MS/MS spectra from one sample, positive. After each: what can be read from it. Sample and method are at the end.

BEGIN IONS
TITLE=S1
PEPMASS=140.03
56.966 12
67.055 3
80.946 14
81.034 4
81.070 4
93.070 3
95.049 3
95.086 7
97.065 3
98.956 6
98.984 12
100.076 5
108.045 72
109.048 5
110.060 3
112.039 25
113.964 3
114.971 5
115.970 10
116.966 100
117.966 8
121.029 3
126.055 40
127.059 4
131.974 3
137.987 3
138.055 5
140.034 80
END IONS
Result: Not annotated. Retention time: 4.3 min.

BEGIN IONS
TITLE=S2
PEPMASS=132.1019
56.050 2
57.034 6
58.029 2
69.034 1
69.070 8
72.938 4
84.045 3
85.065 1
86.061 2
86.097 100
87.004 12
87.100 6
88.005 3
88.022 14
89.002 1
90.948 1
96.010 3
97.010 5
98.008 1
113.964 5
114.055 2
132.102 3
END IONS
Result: Small ions: 86.097 C5H12N+, 69.070 C5H9+. Commonly read as 86.097 (leucine or isoleucine immonium), though other structures fit. Retention time: 4.3 min.

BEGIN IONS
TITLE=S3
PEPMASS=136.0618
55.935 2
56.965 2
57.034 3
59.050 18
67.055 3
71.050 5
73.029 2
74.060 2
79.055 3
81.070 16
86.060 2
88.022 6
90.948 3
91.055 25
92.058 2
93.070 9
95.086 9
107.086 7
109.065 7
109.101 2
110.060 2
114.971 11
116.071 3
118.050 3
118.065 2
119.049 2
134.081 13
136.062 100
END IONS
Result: Small ions: 118.050 C4H8NO3+, 91.055 C7H7+, 86.060 C4H8NO+, 79.055 C6H7+, 74.060 C3H8NO+, 73.029 C3H5O2+, 71.050 C4H7O+, 67.055 C5H7+, 59.050 C3H7O+. Commonly read as 91.055 (benzyl or tropylium), though other structures fit. Retention time: 4.4 min.

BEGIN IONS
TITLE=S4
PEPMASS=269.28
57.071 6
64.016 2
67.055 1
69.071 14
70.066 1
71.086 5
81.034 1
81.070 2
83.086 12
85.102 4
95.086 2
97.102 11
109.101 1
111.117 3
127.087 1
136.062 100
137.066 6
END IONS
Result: Small ions: 69.071 C5H9+. Retention time: 4.4 min.

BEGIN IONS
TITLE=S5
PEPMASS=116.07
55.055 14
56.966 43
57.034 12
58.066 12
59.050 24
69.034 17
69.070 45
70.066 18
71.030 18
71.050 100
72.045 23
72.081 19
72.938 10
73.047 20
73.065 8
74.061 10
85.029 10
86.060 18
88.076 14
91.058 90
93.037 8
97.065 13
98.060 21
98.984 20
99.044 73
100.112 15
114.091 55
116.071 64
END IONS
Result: Small ions: 99.044 C5H7O2+, 98.060 C5H8NO+, 88.076 C4H10NO+, 86.060 C4H8NO+, 85.029 C4H5O2+, 74.061 C3H8NO+, 73.065 C4H9O+, 72.081 C4H10N+, 72.045 C3H6NO+, 71.050 C4H7O+, 70.066 C4H8N+, 69.070 C5H9+, 69.034 C4H5O+. Commonly read as 70.066 (proline immonium), though other structures fit. Retention time: 4.5 min.

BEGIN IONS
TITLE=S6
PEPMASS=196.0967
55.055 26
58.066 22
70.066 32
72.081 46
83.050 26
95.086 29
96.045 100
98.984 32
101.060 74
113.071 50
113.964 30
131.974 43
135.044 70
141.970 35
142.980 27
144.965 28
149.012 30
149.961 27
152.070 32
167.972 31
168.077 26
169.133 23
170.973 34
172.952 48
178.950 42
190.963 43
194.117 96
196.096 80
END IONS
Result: Small ions: 101.060 C5H9O2+, 96.045 C5H6NO+, 95.086 C7H11+, 83.050 C5H7O+, 72.081 C4H10N+, 70.066 C4H8N+. Commonly read as 70.066 (proline immonium), though other structures fit. Retention time: 4.5 min.

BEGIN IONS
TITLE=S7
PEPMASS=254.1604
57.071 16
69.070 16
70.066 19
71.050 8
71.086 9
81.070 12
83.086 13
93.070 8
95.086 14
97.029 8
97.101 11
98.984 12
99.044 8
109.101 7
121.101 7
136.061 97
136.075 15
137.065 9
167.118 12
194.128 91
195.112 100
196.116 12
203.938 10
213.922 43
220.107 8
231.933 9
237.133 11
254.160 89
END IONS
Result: Small ions: 71.086 C5H11+. Retention time: 4.5 min.

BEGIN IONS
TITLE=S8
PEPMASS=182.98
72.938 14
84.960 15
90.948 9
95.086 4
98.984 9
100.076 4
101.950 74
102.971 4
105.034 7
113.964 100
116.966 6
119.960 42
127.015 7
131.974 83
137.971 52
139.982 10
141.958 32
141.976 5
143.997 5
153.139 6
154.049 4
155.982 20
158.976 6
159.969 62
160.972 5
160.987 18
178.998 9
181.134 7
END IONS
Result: Reads as inorganic or metal-containing ion. Retention time: 4.6 min.

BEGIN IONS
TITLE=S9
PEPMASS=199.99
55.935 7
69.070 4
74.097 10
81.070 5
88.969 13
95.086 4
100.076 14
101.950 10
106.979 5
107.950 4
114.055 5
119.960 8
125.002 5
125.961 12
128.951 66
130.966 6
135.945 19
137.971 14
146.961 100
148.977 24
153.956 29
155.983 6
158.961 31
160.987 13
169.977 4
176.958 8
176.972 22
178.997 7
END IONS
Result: Reads as inorganic or metal-containing ion. Retention time: 4.6 min.

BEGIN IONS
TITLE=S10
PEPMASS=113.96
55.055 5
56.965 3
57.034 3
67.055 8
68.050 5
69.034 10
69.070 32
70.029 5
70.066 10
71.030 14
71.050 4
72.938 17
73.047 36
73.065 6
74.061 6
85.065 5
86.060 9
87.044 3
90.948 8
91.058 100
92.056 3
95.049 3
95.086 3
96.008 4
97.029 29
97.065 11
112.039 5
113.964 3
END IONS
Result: Unassigned. Retention time: 4.6 min.

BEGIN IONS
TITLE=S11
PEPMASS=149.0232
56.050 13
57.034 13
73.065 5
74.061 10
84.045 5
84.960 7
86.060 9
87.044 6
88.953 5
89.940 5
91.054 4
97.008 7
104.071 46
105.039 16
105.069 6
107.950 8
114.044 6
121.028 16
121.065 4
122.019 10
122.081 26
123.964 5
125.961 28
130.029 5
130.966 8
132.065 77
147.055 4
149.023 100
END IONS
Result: Small ions: 87.044 C4H7O2+, 86.060 C4H8NO+, 84.045 C4H6NO+, 74.061 C3H8NO+, 57.034 C3H5O+. Retention time: 4.6 min.

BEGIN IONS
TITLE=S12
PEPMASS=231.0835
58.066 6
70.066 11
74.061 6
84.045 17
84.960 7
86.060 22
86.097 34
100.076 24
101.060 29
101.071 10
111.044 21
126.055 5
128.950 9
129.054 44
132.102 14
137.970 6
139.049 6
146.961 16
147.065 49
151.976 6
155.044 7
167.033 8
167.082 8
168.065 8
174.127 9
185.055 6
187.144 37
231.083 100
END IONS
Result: Small ions: 167.082 C8H11N2O2+, 126.055 C6H8NO2+, 101.060 C5H9O2+. Retention time: 4.6 min.

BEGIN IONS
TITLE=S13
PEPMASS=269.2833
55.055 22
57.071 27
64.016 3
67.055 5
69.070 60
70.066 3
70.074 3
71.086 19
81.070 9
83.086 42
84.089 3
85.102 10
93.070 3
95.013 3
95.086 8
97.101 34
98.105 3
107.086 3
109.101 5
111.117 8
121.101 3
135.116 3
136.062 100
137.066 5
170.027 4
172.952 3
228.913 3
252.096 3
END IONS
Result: Small ions: 111.117 C8H15+, 97.101 C7H13+, 85.102 C6H13+, 83.086 C6H11+, 71.086 C5H11+, 69.070 C5H9+. Retention time: 4.6 min.

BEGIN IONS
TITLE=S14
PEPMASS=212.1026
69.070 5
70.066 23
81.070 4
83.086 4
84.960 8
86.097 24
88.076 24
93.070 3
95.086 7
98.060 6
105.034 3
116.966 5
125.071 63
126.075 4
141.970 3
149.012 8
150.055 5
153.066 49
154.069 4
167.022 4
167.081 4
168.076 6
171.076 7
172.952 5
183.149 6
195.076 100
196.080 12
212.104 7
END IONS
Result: Small ions: 125.071 C6H9N2O+, 98.060 C5H8NO+, 88.076 C4H10NO+, 86.097 C5H12N+, 70.066 C4H8N+, 69.070 C5H9+. Commonly read as 86.097 (leucine or isoleucine immonium), 70.066 (proline immonium), though other structures fit. Retention time: 4.6 min.

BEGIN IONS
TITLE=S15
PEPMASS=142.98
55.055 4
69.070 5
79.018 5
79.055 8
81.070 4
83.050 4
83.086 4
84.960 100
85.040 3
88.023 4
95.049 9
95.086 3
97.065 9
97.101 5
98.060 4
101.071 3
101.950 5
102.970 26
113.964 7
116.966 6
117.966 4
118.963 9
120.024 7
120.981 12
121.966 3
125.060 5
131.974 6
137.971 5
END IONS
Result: Reads as calcium adduct ion (CaC7H3O+). Retention time: 4.6 min.

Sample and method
Organism or sample type: Nostoc punctiforme
Acquired on: Q Exactive
Preparation in this study: Colonies and surrounding agar extracted; analysed by UPLC-MS on a Q Exactive.
Extract: colony and surrounding agar
Medium: BG11 agar (with nitrogen)
Strain: ATCC 29133 (PCC 73102)
Genotype: pks2 knockout
Project: Nostoc punctiforme ATCC 29133
Accession: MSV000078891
